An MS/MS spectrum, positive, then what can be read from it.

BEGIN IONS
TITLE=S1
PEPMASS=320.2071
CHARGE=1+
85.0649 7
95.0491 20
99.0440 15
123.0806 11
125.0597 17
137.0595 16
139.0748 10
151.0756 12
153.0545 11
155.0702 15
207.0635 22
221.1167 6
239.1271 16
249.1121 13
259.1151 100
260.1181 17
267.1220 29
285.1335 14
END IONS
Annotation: Tentative composition C15H30NO6+. This ion alone may not settle the call. Much of the strong signal is not assigned to this ion. RT = 58 s

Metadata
Organism or sample type: Homo sapiens
Acquired on: Q Exactive
Study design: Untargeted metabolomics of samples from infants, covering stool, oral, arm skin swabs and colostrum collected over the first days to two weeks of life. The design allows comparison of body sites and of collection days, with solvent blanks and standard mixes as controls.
Material: oral cavity swab
Method: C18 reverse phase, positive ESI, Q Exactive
Extract: ethanol-water (9:1)
Time: day 1
Tags: SEED, untargeted metabolomics, fecal
